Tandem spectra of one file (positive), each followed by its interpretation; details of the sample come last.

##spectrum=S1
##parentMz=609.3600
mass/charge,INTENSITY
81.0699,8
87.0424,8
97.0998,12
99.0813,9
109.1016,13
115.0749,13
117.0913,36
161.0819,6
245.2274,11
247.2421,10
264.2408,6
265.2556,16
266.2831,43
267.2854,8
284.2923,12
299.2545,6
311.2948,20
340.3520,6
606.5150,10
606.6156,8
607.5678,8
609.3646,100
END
Fragments with one fitting formula: 109.1016 C8H13+, 81.0699 C6H9+. Eluted at 9.5 min.

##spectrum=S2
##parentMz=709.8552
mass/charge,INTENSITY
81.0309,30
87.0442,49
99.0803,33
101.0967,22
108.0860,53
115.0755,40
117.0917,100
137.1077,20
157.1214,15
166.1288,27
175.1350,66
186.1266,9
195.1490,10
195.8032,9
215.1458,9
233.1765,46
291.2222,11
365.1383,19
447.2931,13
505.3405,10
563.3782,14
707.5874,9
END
Fragments with one fitting formula: 137.1077 C8H13N2+, 87.0442 C4H7O2+. Eluted at 9.5 min.

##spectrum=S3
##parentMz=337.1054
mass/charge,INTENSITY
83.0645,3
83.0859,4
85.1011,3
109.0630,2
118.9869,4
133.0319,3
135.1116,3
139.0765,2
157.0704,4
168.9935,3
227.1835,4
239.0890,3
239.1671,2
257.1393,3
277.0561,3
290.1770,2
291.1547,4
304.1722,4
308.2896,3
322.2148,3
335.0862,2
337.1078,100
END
Ion formula probably C18H18NaO5+. A better scan would help confirm this. Eluted at 9.5 min.

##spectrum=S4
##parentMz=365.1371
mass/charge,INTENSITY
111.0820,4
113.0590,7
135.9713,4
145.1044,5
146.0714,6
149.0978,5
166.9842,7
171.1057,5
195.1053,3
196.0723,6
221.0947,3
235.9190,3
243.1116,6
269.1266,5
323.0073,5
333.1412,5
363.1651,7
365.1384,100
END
Ion formula probably C20H22NaO5+. A better scan would help confirm this. Eluted at 9.6 min.

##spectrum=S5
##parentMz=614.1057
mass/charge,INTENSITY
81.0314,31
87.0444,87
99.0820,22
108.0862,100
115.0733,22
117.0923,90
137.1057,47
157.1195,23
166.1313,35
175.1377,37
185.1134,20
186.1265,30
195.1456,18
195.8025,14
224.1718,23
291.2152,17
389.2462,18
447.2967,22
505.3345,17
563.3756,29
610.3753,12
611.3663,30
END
Fragments with one fitting formula: 117.0923 C6H13O2+, 99.0820 C6H11O+, 87.0444 C4H7O2+. Eluted at 9.6 min.

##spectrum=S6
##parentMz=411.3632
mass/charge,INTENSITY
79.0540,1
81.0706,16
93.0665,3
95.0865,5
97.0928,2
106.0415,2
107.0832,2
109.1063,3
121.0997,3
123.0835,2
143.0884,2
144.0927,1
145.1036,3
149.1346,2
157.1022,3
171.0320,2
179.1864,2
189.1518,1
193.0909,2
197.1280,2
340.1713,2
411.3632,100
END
Ion formula probably C29H47O+. A better scan would help confirm this. Eluted at 9.6 min.

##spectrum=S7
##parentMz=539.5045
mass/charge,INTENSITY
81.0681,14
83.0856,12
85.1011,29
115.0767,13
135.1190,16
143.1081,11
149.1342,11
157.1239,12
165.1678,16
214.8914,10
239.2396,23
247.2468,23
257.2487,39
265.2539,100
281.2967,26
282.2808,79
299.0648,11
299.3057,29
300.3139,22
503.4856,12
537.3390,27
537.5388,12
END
Losses from the precursor: 2 H2O to 503.4856. Peaks explained: 265.2539 C18H33O+, 257.2487 C16H33O2+. Ion formula C34H67O4+; adduct and structure open. Eluted at 9.7 min.

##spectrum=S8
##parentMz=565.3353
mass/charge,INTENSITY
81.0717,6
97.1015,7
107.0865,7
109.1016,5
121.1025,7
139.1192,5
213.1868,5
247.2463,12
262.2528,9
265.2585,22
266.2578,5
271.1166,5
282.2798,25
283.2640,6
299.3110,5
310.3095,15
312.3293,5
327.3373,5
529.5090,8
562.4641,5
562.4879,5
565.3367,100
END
Fragments with one fitting formula: 121.1025 C9H13+, 107.0865 C8H11+, 97.1015 C7H13+. Eluted at 9.7 min.

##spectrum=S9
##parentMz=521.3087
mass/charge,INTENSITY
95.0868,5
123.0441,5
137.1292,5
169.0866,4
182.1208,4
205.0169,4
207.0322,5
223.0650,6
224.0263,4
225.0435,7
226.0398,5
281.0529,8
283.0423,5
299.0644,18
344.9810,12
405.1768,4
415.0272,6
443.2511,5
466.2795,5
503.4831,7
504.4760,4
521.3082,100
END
Fragments with one fitting formula: 95.0868 C7H11+. Eluted at 9.7 min.

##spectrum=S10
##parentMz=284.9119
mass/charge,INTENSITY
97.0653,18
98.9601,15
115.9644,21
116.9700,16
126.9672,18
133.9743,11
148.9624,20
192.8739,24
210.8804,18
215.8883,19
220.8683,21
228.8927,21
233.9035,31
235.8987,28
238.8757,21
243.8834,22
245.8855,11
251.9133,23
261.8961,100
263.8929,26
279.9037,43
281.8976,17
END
Likely inorganic or metal-containing ion. A better scan would help confirm this. Eluted at 9.7 min.

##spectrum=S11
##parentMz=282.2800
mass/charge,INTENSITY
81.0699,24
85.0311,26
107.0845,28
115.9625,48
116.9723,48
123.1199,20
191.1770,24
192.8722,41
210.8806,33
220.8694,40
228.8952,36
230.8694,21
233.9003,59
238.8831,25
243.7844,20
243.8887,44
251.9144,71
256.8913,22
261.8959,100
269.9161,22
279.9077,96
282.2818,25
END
Fragments: 107.0845 C8H11+, 81.0699 C6H9+. Ion formula probably C18H36NO+. Some main peaks are unassigned, so the spectrum may be mixed. Eluted at 9.7 min.

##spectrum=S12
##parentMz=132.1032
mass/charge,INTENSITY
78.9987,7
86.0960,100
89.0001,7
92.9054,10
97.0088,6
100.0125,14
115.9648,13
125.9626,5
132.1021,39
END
[M+H]+ of C6H13NO2; a weak lead is Leucine, CC(C)CC(N)C(=O)O or something close to it. Eluted at 9.7 min.
Ranked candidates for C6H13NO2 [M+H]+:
- Leucine, CC(C)CC(N)C(=O)O: 51%
- Isoleucine, CCC(C)C(N)C(=O)O: 7%
- none of these: 42%

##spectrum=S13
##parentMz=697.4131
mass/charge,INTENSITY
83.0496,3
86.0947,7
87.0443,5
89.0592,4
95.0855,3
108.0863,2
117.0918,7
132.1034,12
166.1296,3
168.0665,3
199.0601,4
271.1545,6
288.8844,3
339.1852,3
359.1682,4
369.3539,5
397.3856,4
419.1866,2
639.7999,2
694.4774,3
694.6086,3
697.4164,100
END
Fragments with one fitting formula: 132.1034 C6H14NO2+, 89.0592 C4H9O2+, 87.0443 C4H7O2+. Commonly read as 89.0592 (polyethylene glycol unit), though other structures fit. Eluted at 9.7 min.

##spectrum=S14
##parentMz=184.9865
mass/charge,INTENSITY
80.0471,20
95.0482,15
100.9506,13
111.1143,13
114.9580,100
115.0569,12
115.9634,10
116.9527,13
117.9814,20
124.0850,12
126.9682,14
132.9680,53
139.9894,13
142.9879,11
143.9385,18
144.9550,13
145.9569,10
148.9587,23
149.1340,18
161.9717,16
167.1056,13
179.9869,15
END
Likely inorganic or metal-containing ion. A better scan would help confirm this. Eluted at 9.8 min.

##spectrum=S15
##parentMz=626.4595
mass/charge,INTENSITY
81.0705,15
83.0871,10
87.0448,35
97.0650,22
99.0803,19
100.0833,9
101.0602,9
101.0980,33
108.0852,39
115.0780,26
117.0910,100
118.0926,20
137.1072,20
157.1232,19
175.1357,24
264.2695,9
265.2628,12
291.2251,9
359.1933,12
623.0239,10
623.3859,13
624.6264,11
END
Fragments with one fitting formula: 87.0448 C4H7O2+, 83.0871 C6H11+, 81.0705 C6H9+. Eluted at 9.8 min.

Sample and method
Sample origin: Homo sapiens
Acquired on: maXis
Study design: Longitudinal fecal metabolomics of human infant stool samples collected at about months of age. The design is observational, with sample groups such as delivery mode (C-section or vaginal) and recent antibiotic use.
Treatment: antibiotic use within <1 week
Material: stool
Clinical group: vaginal birth
Extract: 90% EtOH
Project: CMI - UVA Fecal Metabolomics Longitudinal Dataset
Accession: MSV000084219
